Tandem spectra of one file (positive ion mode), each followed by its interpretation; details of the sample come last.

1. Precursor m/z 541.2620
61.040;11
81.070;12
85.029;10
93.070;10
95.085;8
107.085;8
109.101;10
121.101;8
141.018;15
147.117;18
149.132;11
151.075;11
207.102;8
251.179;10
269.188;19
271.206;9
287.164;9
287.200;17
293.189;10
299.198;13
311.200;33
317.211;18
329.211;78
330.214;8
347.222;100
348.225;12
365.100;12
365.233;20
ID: Tentatively CC12CCC(OC3OC(C(=O)O)C(O)C(O)C3O)CC1CCC1C2C(=O)CC2(C)C1CCC2(O)C(=O)CO or a related isomer (C27H40O11, [M+H]+). Likely class: Steroids and steroid derivatives. Eluted at 3.8 min.
Chance of each structure for C27H40O11 [M+H]+: CC12CCC(OC3OC(C(=O)O)C(O)C(O)C3O)CC1CCC1C2C(=O)CC2(C)C1CCC2(O)C(=O)CO (0.33); CC12CCC(O)CC1CCC1C2C(=O)CC2(C)C1CCC2(O)C(=O)COC1OC(C(=O)O)C(O)C(O)C1O (0.23); not listed (0.44)
Fragment ions: m/z 365.233 C21H33O5+ (C6H8O6 lost); m/z 347.222 C21H31O4+ (C6H10O7 lost); m/z 329.211 C21H29O3+; m/z 317.211 C20H29O3+; m/z 311.200 C21H27O2+; m/z 293.189 C21H25O+; m/z 287.200 C19H27O2+; m/z 287.164 C18H23O3+; m/z 271.206 C19H27O+; m/z 251.179 C19H23+; m/z 207.102 C12H15O3+; m/z 151.075 C9H11O2+; m/z 149.132 C11H17+; m/z 147.117 C11H15+; m/z 141.018 C6H5O4+; m/z 121.101 C9H13+; m/z 109.101 C8H13+; m/z 107.085 C8H11+; m/z 95.085 C7H11+; m/z 93.070 C7H9+; m/z 85.029 C4H5O2+; m/z 81.070 C6H9+

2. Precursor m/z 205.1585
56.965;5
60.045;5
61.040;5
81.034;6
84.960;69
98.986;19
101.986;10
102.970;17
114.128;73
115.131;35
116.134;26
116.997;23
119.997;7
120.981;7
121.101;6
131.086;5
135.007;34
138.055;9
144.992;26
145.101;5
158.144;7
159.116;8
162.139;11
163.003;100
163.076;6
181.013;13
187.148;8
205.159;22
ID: Tentative composition C14H21O+. Some main peaks are unassigned, so the spectrum may be mixed. Eluted at 3.8 min.

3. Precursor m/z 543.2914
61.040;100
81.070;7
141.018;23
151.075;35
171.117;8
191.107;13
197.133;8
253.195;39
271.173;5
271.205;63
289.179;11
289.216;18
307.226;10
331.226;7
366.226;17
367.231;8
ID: Tentative formulas, best first: C26H43N2O10+ (93% of fragment height). Small ions: 171.117 C13H15+, 81.070 C6H9+. Eluted at 3.9 min.

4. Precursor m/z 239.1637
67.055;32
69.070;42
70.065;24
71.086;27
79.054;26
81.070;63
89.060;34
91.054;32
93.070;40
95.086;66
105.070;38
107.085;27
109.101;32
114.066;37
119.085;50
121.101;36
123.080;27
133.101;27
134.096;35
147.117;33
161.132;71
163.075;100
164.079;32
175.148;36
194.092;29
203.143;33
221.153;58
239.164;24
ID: Neutral losses: H2O to 221.153, 2 H2O to 203.143, CH2O2 + H2O to 175.148. Small ions: 161.132 C12H17+, 147.117 C11H15+, 133.101 C10H13+, 121.101 C9H13+, 119.085 C9H11+, 109.101 C8H13+, 107.085 C8H11+, 105.070 C8H9+, 95.086 C7H11+, 93.070 C7H9+, 91.054 C7H7+, 89.060 C4H9O2+, 81.070 C6H9+, 79.054 C6H7+, 71.086 C5H11+, 69.070 C5H9+, 67.055 C5H7+. Commonly read as 91.054 (benzyl or tropylium), 89.060 (polyethylene glycol unit), though other structures fit. Eluted at 3.9 min.

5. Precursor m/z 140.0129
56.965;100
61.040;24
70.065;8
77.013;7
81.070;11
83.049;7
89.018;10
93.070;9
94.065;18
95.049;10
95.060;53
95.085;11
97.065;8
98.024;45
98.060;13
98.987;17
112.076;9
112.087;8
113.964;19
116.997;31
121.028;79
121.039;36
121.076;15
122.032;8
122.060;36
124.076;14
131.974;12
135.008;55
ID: Not annotated. Eluted at 3.9 min.

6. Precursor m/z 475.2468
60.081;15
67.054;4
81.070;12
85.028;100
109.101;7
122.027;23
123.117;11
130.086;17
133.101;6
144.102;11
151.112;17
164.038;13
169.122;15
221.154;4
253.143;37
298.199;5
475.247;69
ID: C22H39N2O7S+; most likely C22H38N2O7S as [M+H]+. No structure assigned. Eluted at 3.8 min.
Chance of each structure for C22H38N2O7S [M+H]+: CCCCCC=CC(CC(=O)OC(CC(=O)[O-])C[N+](C)(C)C)SCC(NC(C)=O)C(=O)O (in silico) (0.15); not listed (0.85)
Fragment ions: m/z 475.247 precursor; m/z 253.143 C14H21O4+; m/z 221.154 C14H21O2+; m/z 169.122 C10H17O2+; m/z 164.038 C5H10NO3S+; m/z 151.112 C10H15O+; m/z 144.102 C7H14NO2+; m/z 133.101 C10H13+; m/z 130.086 C6H12NO2+; m/z 123.117 C9H15+; m/z 122.027 C3H8NO2S+; m/z 109.101 C8H13+; m/z 85.028 C4H5O2+; m/z 81.070 C6H9+; m/z 67.054 C5H7+; m/z 60.081 C3H10N+

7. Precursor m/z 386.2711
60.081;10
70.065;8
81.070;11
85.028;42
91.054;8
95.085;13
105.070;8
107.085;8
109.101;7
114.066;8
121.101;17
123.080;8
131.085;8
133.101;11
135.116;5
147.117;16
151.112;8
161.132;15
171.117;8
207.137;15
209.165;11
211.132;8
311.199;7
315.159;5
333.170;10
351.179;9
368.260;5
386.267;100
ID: Tentative formulas, best first: C21H40NO3S+ (82% of fragment height). If right, neutral C21H39NO3S, [M+H]+. Assuming C21H40NO3S+: fragments: 368.260 C21H38NO2S+, 211.132 C12H19O3+, 207.137 C13H19O2+, 171.117 C13H15+, 161.132 C12H17+, 151.112 C10H15O+, 147.117 C11H15+, 135.116 C10H15+, 133.101 C10H13+, 131.085 C10H11+, 123.080 C8H11O+, 121.101 C9H13+, 109.101 C8H13+, 107.085 C8H11+, 105.070 C8H9+, 95.085 C7H11+, 91.054 C7H7+, 85.028 C4H5O2+, 81.070 C6H9+, 70.065 C4H8N+, 60.081 C3H10N+. Neutral losses: H2O to 368.260. Eluted at 3.9 min.

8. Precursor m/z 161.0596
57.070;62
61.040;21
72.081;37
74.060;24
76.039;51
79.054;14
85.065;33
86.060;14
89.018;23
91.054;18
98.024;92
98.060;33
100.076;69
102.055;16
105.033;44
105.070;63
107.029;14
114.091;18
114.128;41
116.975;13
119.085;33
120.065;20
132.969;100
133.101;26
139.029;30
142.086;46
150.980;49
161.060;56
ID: Tentative composition C10H9O2+. Some main peaks are unassigned, so the spectrum may be mixed. Eluted at 3.9 min.

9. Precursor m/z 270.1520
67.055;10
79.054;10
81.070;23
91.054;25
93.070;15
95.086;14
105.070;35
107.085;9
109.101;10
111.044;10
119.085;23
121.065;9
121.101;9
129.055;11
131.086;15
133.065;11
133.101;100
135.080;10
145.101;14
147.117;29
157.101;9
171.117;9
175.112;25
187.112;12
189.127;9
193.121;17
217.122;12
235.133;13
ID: Tentative composition C14H24NO2S+. Another ion of the same compound would help confirm this. Eluted at 3.9 min.
Fragment ions: m/z 193.121 C12H17O2+ (C2H7NS lost); m/z 189.127 C13H17O+ (CH7NOS lost); m/z 187.112 C13H15O+ (CH9NOS lost); m/z 175.112 C12H15O+ (C2H9NOS lost); m/z 171.117 C13H15+ (CH9NO2S lost); m/z 157.101 C12H13+ (C2H11NO2S lost); m/z 147.117 C11H15+ (C3H9NO2S lost); m/z 145.101 C11H13+ (C3H11NO2S lost); m/z 135.080 C9H11O+ (C5H13NOS lost); m/z 133.101 C10H13+ (C4H11NO2S lost); m/z 133.065 C9H9O+ (C5H15NOS lost); m/z 131.086 C10H11+ (C4H13NO2S lost); m/z 121.101 C9H13+ (C5H11NO2S lost); m/z 121.065 C8H9O+ (C6H15NOS lost); m/z 119.085 C9H11+ (C5H13NO2S lost); m/z 111.044 C6H7O2+ (C8H17NS lost); m/z 109.101 C8H13+ (C6H11NO2S lost); m/z 107.085 C8H11+ (C6H13NO2S lost); m/z 105.070 C8H9+ (C6H15NO2S lost); m/z 95.086 C7H11+ (C7H13NO2S lost); m/z 93.070 C7H9+ (C7H15NO2S lost); m/z 91.054 C7H7+ (C7H17NO2S lost); m/z 81.070 C6H9+ (C8H15NO2S lost); m/z 79.054 C6H7+ (C8H17NO2S lost); m/z 67.055 C5H7+

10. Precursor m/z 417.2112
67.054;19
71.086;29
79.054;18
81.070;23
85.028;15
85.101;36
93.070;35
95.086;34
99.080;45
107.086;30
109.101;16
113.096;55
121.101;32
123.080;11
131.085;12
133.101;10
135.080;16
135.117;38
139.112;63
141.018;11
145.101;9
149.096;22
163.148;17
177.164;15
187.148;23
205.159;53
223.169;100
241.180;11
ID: C20H33O9+; most likely C20H32O9 as [M+H]+. No structure assigned. Eluted at 3.9 min.
Fragment ions: m/z 241.180 C14H25O3+ (C6H8O6 lost); m/z 223.169 C14H23O2+ (C6H10O7 lost); m/z 205.159 C14H21O+; m/z 187.148 C14H19+; m/z 177.164 C13H21+; m/z 163.148 C12H19+; m/z 149.096 C10H13O+; m/z 145.101 C11H13+; m/z 141.018 C6H5O4+; m/z 139.112 C9H15O+; m/z 135.117 C10H15+; m/z 135.080 C9H11O+; m/z 133.101 C10H13+; m/z 131.085 C10H11+; m/z 123.080 C8H11O+; m/z 121.101 C9H13+; m/z 113.096 C7H13O+; m/z 109.101 C8H13+; m/z 107.086 C8H11+; m/z 99.080 C6H11O+; m/z 95.086 C7H11+; m/z 93.070 C7H9+; m/z 85.101 C6H13+; m/z 85.028 C4H5O2+; m/z 81.070 C6H9+; m/z 79.054 C6H7+; m/z 71.086 C5H11+; m/z 67.054 C5H7+

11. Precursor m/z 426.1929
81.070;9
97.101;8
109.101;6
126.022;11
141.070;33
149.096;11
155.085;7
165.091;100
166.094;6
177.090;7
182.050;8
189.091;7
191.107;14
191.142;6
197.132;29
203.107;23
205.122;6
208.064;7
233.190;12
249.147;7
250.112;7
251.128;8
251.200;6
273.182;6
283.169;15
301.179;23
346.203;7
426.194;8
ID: C21H32NO6S+; most likely C21H31NO6S as [M+H]+. No structure assigned. Eluted at 3.9 min.
Fragment ions: m/z 426.194 precursor; m/z 301.179 C19H25O3+ (C2H7NO3S lost); m/z 283.169 C19H23O2+ (C2H9NO4S lost); m/z 251.200 C16H27O2+ (C5H5NO4S lost); m/z 251.128 C14H19O4+ (C7H13NO2S lost); m/z 233.190 C16H25O+ (C5H7NO5S lost); m/z 208.064 C7H14NO4S+; m/z 205.122 C13H17O2+; m/z 203.107 C13H15O2+; m/z 197.132 C15H17+; m/z 191.142 C13H19O+; m/z 191.107 C12H15O2+; m/z 189.091 C12H13O2+; m/z 177.090 C11H13O2+; m/z 165.091 C10H13O2+; m/z 155.085 C12H11+; m/z 149.096 C10H13O+; m/z 141.070 C11H9+; m/z 126.022 C2H8NO3S+; m/z 109.101 C8H13+; m/z 97.101 C7H13+; m/z 81.070 C6H9+

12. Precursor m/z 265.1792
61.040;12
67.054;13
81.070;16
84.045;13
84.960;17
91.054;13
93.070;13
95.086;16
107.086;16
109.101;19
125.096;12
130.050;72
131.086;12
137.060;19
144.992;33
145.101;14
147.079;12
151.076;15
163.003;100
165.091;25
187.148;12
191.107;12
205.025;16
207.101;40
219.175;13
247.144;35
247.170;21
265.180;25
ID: Ion formula C16H25O3+; adduct and structure open. Eluted at 3.9 min.
Fragment ions: m/z 265.180 precursor; m/z 247.170 C16H23O2+ (H2O lost); m/z 219.175 C15H23O+ (CH2O2 lost); m/z 207.101 C12H15O3+ (C4H10 lost); m/z 191.107 C12H15O2+ (C4H10O lost); m/z 187.148 C14H19+ (C2H6O3 lost); m/z 165.091 C10H13O2+ (C6H12O lost); m/z 151.076 C9H11O2+ (C7H14O lost); m/z 147.079 C10H11O+ (C6H14O2 lost); m/z 145.101 C11H13+ (C5H12O3 lost); m/z 137.060 C8H9O2+ (C8H16O lost); m/z 131.086 C10H11+ (C6H14O3 lost); m/z 125.096 C8H13O+ (C8H12O2 lost); m/z 109.101 C8H13+ (C8H12O3 lost); m/z 107.086 C8H11+ (C8H14O3 lost); m/z 95.086 C7H11+ (C9H14O3 lost); m/z 93.070 C7H9+ (C9H16O3 lost); m/z 91.054 C7H7+ (C9H18O3 lost); m/z 81.070 C6H9+ (C10H16O3 lost); m/z 67.054 C5H7+ (C11H18O3 lost)

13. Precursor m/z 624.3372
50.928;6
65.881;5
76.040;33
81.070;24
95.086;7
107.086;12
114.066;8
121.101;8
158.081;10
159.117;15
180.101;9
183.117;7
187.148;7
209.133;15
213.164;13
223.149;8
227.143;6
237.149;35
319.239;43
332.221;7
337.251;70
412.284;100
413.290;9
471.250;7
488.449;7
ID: Tentatively CC(CCC(=O)NCC(=O)O)C1CCC2C3C(O)CC4CC(OC5OC(C(=O)O)C(O)C(O)C5O)CCC4(C)C3CC(O)C12C or a related isomer (C32H51NO12, [M+H-H2O]+). Likely class: Steroids and steroid derivatives. Eluted at 3.9 min.
Chance of each structure for C32H51NO12 [M+H-H2O]+: CC(CCC(=O)NCC(=O)O)C1CCC2C3C(O)CC4CC(OC5OC(C(=O)O)C(O)C(O)C5O)CCC4(C)C3CC(O)C12C (0.12); CC(CCC(=O)NCC(=O)O)C1CCC2C3C(O)CC4CC(O)CCC4(C)C3CC(OC3OC(C(=O)O)C(O)C(O)C3O)C12C (in silico) (0.06); CC(CCC(=O)NCC(=O)O)C1CCC2C3CCC4CC(OC5OC(C(=O)O)C(O)C(O)C5O)CC(O)C4(C)C3CC(O)C12C (0.05); not listed (0.77)
Fragment ions: m/z 412.284 C26H38NO3+; m/z 337.251 C24H33O+; m/z 332.221 C20H30NO3+; m/z 237.149 C14H21O3+; m/z 227.143 C16H19O+; m/z 223.149 C17H19+; m/z 213.164 C16H21+; m/z 209.133 C16H17+; m/z 187.148 C14H19+; m/z 183.117 C14H15+; m/z 180.101 C10H14NO2+; m/z 159.117 C12H15+; m/z 158.081 C7H12NO3+; m/z 121.101 C9H13+; m/z 107.086 C8H11+; m/z 95.086 C7H11+; m/z 81.070 C6H9+; m/z 76.040 C2H6NO2+

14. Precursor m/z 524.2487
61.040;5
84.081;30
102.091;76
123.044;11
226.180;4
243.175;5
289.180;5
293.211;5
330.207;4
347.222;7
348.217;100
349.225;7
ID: C26H38NO10+; most likely C26H37NO10 as [M+H]+. No structure assigned. Eluted at 3.9 min.
Fragment ions: m/z 348.217 C20H30NO4+ (C6H8O6 lost); m/z 347.222 C21H31O4+ (C5H7NO6 lost); m/z 330.207 C20H28NO3+ (C6H10O7 lost); m/z 293.211 C18H29O3+; m/z 289.180 C18H25O3+; m/z 243.175 C17H23O+; m/z 226.180 C13H24NO2+; m/z 123.044 C7H7O2+; m/z 102.091 C5H12NO+; m/z 84.081 C5H10N+

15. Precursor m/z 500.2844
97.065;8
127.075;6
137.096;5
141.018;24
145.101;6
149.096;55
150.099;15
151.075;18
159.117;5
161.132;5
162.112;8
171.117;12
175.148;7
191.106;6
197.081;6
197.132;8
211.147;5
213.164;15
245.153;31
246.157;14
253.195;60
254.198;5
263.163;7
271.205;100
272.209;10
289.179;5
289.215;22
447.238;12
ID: C25H42NO9+; most likely C25H38O9 as [M+NH4]+. No structure assigned. Likely class: Steroids and steroid derivatives. Eluted at 3.8 min.
Chance of each structure for C25H38O9 [M+NH4]+: 11-beta-hydroxyandrosterone-3-glucuronide, CC12CC(O)C3C(CCC4CC(OC5OC(C(=O)O)C(O)C(O)C5O)CCC43C)C1CCC2=O (0.33); CC12CC(O)C3C(CCC4CC(OC(=O)C(O)C(O)C(O)C(O)C=O)CCC43C)C1CCC2=O (0.04); CC12CCC3C(CCC4CC(OC5OC(C(=O)O)C(O)C(O)C5O)CC(O)C43C)C1CCC2=O (0.04); not listed (0.59)
Fragment ions: m/z 447.238 C25H35O7+ (2 H2O + NH3 lost); m/z 289.215 C19H29O2+; m/z 289.179 C18H25O3+; m/z 271.205 C19H27O+; m/z 263.163 C16H23O3+; m/z 253.195 C19H25+; m/z 245.153 C16H21O2+; m/z 213.164 C16H21+; m/z 211.147 C16H19+; m/z 197.132 C15H17+; m/z 197.081 C10H13O4+; m/z 191.106 C12H15O2+; m/z 175.148 C13H19+; m/z 171.117 C13H15+; m/z 162.112 C7H16NO3+; m/z 161.132 C12H17+; m/z 159.117 C12H15+; m/z 151.075 C9H11O2+; m/z 149.096 C10H13O+; m/z 145.101 C11H13+; m/z 141.018 C6H5O4+; m/z 137.096 C9H13O+; m/z 127.075 C7H11O2+; m/z 97.065 C6H9O+

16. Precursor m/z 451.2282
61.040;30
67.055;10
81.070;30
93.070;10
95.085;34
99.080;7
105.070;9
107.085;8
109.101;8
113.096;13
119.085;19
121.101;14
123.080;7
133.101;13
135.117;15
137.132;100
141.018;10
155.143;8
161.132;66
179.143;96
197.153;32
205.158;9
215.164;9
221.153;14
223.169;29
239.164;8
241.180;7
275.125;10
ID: Tentative formulas, best first: C19H35N2O10+ (97% of fragment height). Assuming C19H35N2O10+: fragments: 241.180 C14H25O3+, 239.164 C14H23O3+, 223.169 C14H23O2+, 221.153 C14H21O2+, 215.164 C12H23O3+, 205.158 C14H21O+, 197.153 C12H21O2+, 179.143 C12H19O+, 161.132 C12H17+, 155.143 C10H19O+, 141.018 C6H5O4+, 137.132 C10H17+, 135.117 C10H15+, 133.101 C10H13+, 123.080 C8H11O+, 121.101 C9H13+, 119.085 C9H11+, 113.096 C7H13O+, 109.101 C8H13+, 107.085 C8H11+, 105.070 C8H9+, 99.080 C6H11O+, 95.085 C7H11+, 93.070 C7H9+, 81.070 C6H9+, 67.055 C5H7+. Eluted at 3.9 min.

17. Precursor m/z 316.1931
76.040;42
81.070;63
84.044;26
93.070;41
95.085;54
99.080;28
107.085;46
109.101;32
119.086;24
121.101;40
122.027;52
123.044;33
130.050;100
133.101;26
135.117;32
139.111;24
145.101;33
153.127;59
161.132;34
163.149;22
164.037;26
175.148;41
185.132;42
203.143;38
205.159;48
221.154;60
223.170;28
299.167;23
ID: Tentative composition C16H30NO3S+. This scan alone may not settle the call. Eluted at 3.8 min.
Fragment ions: m/z 299.167 C16H27O3S+ (NH3 lost); m/z 223.170 C14H23O2+ (C2H7NOS lost); m/z 221.154 C14H21O2+ (C2H9NOS lost); m/z 205.159 C14H21O+ (C2H9NO2S lost); m/z 203.143 C14H19O+ (C2H11NO2S lost); m/z 185.132 C14H17+ (C2H13NO3S lost); m/z 175.148 C13H19+ (C3H11NO3S lost); m/z 164.037 C5H10NO3S+ (C11H20 lost); m/z 163.149 C12H19+ (C4H11NO3S lost); m/z 161.132 C12H17+ (C4H13NO3S lost); m/z 153.127 C10H17O+ (C6H13NO2S lost); m/z 145.101 C11H13+ (C5H17NO3S lost); m/z 139.111 C9H15O+ (C7H15NO2S lost); m/z 135.117 C10H15+ (C6H15NO3S lost); m/z 133.101 C10H13+ (C6H17NO3S lost); m/z 123.044 C7H7O2+ (C9H23NOS lost); m/z 121.101 C9H13+ (C7H17NO3S lost); m/z 119.086 C9H11+ (C7H19NO3S lost); m/z 109.101 C8H13+; m/z 107.085 C8H11+; m/z 99.080 C6H11O+; m/z 95.085 C7H11+; m/z 93.070 C7H9+; m/z 81.070 C6H9+

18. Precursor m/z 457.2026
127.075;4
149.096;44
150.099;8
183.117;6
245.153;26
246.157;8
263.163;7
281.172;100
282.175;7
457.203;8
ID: Tentative composition C20H34NaO10+. Another ion of the same compound would help confirm this. Eluted at 3.9 min.
Fragment ions: m/z 457.203 precursor; m/z 281.172 C14H26NaO4+ (C6H8O6 lost); m/z 263.163 C16H23O3+ (C4H11NaO7 lost); m/z 245.153 C16H21O2+; m/z 183.117 C14H15+; m/z 149.096 C10H13O+; m/z 127.075 C7H11O2+

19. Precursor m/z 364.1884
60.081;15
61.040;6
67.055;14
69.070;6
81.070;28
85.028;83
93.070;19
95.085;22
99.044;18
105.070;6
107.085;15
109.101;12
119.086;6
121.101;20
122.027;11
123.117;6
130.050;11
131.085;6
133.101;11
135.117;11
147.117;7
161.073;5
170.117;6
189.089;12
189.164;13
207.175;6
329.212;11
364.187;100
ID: Tentative formulas, best first: C23H26NO3+ (87% of fragment height). Small ions: 147.117 C11H15+, 135.117 C10H15+, 133.101 C10H13+, 131.085 C10H11+, 130.050 C5H8NO3+, 123.117 C9H15+, 121.101 C9H13+, 119.086 C9H11+, 109.101 C8H13+, 107.085 C8H11+, 105.070 C8H9+, 99.044 C5H7O2+, 95.085 C7H11+, 93.070 C7H9+, 85.028 C4H5O2+, 81.070 C6H9+, 69.070 C5H9+, 67.055 C5H7+, 60.081 C3H10N+. Commonly read as 85.028 (the acylcarnitine marker), though other structures fit. Eluted at 3.8 min.

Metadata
Sample origin: Homo sapiens
Acquired on: Q Exactive
Material: urine
Method: C18 RP-UHPLC, positive mode, Q Exactive
Clinical group: no diabetes, overweight
Study: IIN - Seed Urine Data
